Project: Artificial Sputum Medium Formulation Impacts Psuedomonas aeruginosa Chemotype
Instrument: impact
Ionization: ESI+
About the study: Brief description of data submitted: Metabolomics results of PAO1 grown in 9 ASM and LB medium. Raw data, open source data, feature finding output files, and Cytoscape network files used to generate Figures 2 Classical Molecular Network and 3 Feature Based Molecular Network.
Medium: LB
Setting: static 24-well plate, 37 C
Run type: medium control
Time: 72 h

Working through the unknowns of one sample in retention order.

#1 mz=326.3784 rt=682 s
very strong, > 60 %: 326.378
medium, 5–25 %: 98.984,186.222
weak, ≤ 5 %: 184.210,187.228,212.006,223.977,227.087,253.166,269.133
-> [M]+ of C22H48N: Didecyl-dimethylammonium, CCCCCCCCCC[N+](C)(C)CCCCCCCCCC, or an isomer much like it.

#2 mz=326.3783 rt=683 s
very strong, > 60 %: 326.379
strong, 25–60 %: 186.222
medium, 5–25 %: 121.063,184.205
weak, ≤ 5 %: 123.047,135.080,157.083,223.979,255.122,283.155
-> [M]+ of C22H48N: Didecyl-dimethylammonium, CCCCCCCCCC[N+](C)(C)CCCCCCCCCC, or an isomer much like it.

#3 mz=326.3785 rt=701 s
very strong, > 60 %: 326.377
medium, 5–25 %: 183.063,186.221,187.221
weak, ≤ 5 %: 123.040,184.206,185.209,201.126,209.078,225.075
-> [M]+ of C22H48N; probably Didecyl-dimethylammonium, CCCCCCCCCC[N+](C)(C)CCCCCCCCCC or a near isomer.

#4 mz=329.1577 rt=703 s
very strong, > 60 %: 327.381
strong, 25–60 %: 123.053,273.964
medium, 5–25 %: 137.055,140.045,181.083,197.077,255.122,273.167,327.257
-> Tentative composition C15H22N4NaO3+. Confidence 0.60.
Peaks:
- 123.053 C4H8N2NaO+
- 140.045 C5H6N3O2+ (loss of C10H16NNaO)
- 181.083 C8H14NaO3+ (loss of C7H8N4)
- 273.167 C13H22N4NaO+ (loss of C2O2)

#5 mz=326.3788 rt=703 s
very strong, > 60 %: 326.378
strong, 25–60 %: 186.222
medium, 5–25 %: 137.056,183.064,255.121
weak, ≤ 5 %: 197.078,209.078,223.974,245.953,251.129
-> [M]+ of C22H48N; probably Didecyl-dimethylammonium, CCCCCCCCCC[N+](C)(C)CCCCCCCCCC or a near isomer.

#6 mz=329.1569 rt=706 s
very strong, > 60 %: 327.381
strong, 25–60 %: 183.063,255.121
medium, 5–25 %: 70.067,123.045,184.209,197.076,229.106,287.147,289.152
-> Neutral losses: C2H2O to 287.147. Fragments with one fitting formula: 123.045 C7H7O2+.

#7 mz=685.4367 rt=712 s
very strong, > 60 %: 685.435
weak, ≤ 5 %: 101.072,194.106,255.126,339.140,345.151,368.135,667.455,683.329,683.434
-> Ion formula C42H63NaO4P+; adduct and structure open. This ion alone may not settle the call.

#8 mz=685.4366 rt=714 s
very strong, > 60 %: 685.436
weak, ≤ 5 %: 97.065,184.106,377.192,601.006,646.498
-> Ion formula C42H63NaO4P+; adduct and structure open. This ion alone may not settle the call.

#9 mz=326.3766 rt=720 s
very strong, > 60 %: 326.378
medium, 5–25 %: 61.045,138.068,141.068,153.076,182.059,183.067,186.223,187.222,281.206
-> Ion formula C22H48N+; adduct and structure open.

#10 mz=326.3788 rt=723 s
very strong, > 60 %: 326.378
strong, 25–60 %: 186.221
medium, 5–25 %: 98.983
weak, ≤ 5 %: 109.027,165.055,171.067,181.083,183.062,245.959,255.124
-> [M]+ of C22H48N; probably Didecyl-dimethylammonium, CCCCCCCCCC[N+](C)(C)CCCCCCCCCC or a near isomer.

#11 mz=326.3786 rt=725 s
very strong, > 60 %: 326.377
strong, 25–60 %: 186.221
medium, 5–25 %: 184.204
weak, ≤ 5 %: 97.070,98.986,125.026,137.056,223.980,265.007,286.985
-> Tentatively Didecyl-dimethylammonium, CCCCCCCCCC[N+](C)(C)CCCCCCCCCC or a related isomer (C22H48N, [M]+). Class: Organonitrogen compounds. Confidence 0.60.
Candidates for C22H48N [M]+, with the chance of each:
- Didecyl-dimethylammonium, CCCCCCCCCC[N+](C)(C)CCCCCCCCCC (0.39)
- something else (0.61)
Peaks:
- 186.221 C12H28N+ (loss of C10H20)
- 326.377 precursor

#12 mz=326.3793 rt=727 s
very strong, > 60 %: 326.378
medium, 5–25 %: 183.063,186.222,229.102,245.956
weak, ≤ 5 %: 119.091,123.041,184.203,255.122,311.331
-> Tentatively Didecyl-dimethylammonium, CCCCCCCCCC[N+](C)(C)CCCCCCCCCC or a related isomer (C22H48N, [M]+).

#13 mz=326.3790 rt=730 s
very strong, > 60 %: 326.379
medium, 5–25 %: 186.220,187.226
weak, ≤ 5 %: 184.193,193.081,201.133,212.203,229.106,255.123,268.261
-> Tentatively Didecyl-dimethylammonium, CCCCCCCCCC[N+](C)(C)CCCCCCCCCC or a related isomer (C22H48N, [M]+).

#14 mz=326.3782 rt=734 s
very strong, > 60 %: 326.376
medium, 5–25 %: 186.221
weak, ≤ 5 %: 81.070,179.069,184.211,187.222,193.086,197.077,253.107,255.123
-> [M]+ of C22H48N; probably Didecyl-dimethylammonium, CCCCCCCCCC[N+](C)(C)CCCCCCCCCC or a near isomer.

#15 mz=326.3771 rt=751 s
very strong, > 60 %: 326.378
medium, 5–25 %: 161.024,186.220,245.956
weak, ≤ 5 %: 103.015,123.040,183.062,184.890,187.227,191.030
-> Tentatively Didecyl-dimethylammonium, CCCCCCCCCC[N+](C)(C)CCCCCCCCCC or a related isomer (C22H48N, [M]+).

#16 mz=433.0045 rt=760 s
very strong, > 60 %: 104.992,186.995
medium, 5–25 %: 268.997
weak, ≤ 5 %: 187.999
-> Reads as salt cluster ion (C10H15O10Na6+). Confidence 0.87.

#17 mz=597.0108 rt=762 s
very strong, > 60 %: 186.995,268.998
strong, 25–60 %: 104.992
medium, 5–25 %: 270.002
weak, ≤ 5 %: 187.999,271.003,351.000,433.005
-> Reads as salt cluster ion (C14H21O14Na8+). Confidence 0.94.

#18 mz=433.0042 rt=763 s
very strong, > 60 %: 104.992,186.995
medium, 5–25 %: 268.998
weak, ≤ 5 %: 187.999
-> Reads as salt cluster ion (C10H15O10Na6+). Confidence 0.87.

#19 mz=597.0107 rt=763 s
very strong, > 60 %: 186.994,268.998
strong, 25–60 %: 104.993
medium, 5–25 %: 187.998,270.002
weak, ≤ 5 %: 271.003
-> Reads as salt cluster ion (C14H21O14Na8+). Confidence 0.94.

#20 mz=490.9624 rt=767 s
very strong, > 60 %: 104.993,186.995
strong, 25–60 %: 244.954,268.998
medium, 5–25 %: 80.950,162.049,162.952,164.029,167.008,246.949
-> Reads as salt cluster ion (C10H15O10ClNa7+). Confidence 0.83.

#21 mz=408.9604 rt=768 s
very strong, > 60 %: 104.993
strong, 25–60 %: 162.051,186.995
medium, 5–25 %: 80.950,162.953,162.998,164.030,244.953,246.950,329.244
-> Reads as salt cluster ion (C8H12O8ClNa6+). Confidence 0.92.

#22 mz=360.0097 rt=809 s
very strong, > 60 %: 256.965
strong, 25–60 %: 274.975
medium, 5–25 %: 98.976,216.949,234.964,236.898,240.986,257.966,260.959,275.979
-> Likely inorganic or metal-containing ion. Confidence 0.80.

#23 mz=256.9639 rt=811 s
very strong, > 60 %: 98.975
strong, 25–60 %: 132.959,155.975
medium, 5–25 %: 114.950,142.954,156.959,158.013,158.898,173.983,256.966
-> Likely inorganic or metal-containing ion. Confidence 0.80.

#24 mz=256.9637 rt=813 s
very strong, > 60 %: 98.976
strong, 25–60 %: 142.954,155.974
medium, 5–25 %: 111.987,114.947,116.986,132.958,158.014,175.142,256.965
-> Likely inorganic or metal-containing ion. Confidence 0.80.

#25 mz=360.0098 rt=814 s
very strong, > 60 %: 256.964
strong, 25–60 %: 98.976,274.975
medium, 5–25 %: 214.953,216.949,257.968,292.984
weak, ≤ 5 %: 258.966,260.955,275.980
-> Likely inorganic or metal-containing ion. Confidence 0.80.

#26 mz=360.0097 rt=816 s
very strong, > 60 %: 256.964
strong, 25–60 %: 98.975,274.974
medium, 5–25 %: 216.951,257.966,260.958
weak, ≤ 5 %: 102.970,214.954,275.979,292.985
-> Likely inorganic or metal-containing ion. Confidence 0.80.

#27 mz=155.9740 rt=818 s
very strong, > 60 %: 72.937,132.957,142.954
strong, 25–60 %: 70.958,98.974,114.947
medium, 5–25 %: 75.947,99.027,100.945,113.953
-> Likely inorganic or metal-containing ion. Confidence 0.80.

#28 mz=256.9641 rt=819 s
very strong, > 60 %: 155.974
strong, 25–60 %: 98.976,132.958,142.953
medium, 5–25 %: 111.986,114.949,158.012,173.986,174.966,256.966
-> Likely inorganic or metal-containing ion. Confidence 0.80.

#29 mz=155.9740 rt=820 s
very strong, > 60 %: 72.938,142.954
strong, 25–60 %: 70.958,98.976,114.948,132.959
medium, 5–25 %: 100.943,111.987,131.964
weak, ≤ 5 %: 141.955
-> Likely inorganic or metal-containing ion. Confidence 0.80.

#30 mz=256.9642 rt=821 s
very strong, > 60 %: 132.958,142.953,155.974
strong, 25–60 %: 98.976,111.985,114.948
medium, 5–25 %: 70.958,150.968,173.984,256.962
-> Likely inorganic or metal-containing ion. Confidence 0.80.

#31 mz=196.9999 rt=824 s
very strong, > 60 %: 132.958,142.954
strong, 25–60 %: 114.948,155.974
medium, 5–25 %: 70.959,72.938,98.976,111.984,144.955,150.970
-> Likely inorganic or metal-containing ion. Confidence 0.80.

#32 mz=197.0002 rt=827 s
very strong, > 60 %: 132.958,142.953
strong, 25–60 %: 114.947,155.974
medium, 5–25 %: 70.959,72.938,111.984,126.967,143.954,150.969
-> Likely inorganic or metal-containing ion. Confidence 0.80.

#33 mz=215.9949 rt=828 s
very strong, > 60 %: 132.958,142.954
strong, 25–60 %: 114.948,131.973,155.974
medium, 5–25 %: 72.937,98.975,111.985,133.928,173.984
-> Likely inorganic or metal-containing ion. Confidence 0.80.

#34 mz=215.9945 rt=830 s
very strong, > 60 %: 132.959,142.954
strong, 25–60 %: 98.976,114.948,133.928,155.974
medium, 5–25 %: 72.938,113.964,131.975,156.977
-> Likely inorganic or metal-containing ion. Confidence 0.80.
